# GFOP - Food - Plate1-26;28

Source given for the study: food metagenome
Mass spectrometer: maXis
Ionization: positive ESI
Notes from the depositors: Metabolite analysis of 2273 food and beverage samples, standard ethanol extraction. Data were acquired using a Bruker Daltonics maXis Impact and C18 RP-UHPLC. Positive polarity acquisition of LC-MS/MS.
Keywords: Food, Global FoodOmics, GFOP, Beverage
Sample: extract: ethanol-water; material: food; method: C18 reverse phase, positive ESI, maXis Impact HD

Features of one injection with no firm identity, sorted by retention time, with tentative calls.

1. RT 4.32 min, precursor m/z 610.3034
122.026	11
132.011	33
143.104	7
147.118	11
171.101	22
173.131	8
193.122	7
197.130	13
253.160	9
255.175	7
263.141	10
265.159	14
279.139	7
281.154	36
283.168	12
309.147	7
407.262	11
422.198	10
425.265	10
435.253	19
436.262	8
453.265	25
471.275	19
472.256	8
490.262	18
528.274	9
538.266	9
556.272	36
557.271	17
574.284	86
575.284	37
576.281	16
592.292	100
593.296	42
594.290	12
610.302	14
Neutral losses: H2O to 592.292, 2 H2O to 574.284, 3 H2O to 556.272. Small ions: 147.118 C11H15+.

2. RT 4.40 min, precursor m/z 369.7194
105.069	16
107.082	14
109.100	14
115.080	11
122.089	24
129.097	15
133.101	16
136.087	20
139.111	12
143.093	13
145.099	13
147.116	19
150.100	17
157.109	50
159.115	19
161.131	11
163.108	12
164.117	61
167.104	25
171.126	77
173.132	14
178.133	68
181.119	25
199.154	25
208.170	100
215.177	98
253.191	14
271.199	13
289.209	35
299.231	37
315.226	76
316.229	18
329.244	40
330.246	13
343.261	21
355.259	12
Small ions: 163.108 C6H15N2O3+, 143.093 C5H11N4O+.

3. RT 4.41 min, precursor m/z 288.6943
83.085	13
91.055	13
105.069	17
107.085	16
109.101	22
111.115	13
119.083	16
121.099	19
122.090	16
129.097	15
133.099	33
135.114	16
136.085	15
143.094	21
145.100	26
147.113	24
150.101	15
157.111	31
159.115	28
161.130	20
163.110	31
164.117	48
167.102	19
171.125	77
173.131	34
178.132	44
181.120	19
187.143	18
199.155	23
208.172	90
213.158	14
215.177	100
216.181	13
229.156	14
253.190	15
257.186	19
Small ions: 83.085 C6H11+.

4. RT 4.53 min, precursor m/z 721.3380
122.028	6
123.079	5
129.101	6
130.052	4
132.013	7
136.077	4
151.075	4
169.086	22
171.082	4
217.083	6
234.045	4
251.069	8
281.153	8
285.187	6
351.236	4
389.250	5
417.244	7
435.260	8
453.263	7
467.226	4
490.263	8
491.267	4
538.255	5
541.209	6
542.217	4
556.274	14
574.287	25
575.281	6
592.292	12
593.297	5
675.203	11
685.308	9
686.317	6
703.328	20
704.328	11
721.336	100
Neutral losses: H2O to 703.328, C6H10O4 to 575.281.

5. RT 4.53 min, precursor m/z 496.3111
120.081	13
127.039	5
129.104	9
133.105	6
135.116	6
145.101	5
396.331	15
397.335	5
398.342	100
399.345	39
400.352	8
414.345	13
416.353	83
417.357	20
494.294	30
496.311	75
Tentative composition C27H46NO5S+. (p = 0.60).
Fragment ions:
  120.081 C8H10N+
  127.039 C6H7O3+
  133.105 C7H17S+
  145.101 C11H13+
  396.331 C24H46NOS+ loss of C3O4
  398.342 C27H44NO+ loss of H2O4S
  416.353 C27H46NO2+ loss of SO3
  496.311 C27H46NO5S+ (precursor)
Structure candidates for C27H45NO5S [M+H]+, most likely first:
  CC(C)CCCC(C)C1CCC2C3CC(=NO)C4=CC(OS(=O)(=O)O)CCC4(C)C3CCC12C, p=10%
  CC1CCC2C(C)C3CCC4C(CC5C4CC(O)C4CC(OS(=O)(=O)O)CCC45C)C3CN2C1 (in silico), p=5%
  none of these, p=85%

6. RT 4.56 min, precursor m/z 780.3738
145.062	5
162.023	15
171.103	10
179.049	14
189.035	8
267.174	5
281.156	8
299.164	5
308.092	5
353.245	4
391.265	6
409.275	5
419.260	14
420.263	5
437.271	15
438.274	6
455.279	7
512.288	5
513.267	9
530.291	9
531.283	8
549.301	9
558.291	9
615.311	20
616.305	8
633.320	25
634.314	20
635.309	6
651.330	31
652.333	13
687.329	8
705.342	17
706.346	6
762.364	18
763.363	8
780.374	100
Neutral losses: H2O to 762.364, C2H5NO2 to 705.342, C5H7NO3 to 651.330, C6H10O4 to 634.314. Small ions: 171.103 C9H15O3+.

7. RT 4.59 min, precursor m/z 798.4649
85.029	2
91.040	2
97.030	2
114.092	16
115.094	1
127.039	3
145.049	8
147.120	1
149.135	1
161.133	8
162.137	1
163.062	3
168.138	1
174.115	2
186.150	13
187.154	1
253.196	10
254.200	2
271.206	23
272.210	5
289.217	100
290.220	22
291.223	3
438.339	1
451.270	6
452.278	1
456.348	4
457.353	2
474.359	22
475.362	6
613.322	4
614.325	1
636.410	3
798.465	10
Ion C41H68NO14+, likely [M+H]+ of C41H67NO14; structure open. (p = 0.77).
Fragment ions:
  114.092 C6H12NO+
  145.049 C6H9O4+
  161.133 C12H17+
  186.150 C10H20NO2+
  253.196 C19H25+
  271.206 C19H27O+
  289.217 C19H29O2+
  451.270 C25H39O7+
  456.348 C29H46NO3+
  474.359 C29H48NO4+
  613.322 C31H49O12+
  798.465 C41H68NO14+ (precursor)

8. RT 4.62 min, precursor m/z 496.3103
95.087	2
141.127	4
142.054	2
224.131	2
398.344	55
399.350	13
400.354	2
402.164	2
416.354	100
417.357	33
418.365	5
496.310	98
Tentative composition C27H46NO5S+. (p = 0.60).
Fragment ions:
  398.344 C27H44NO+ loss of H2O4S
  416.354 C27H46NO2+ loss of SO3
  496.310 C27H46NO5S+ (precursor)
Structure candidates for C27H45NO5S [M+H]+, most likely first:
  CC(C)CCCC(C)C1CCC2C3CC(=NO)C4=CC(OS(=O)(=O)O)CCC4(C)C3CCC12C, p=10%
  CC1CCC2C(C)C3CCC4C(CC5C4CC(O)C4CC(OS(=O)(=O)O)CCC45C)C3CN2C1 (in silico), p=5%
  none of these, p=85%
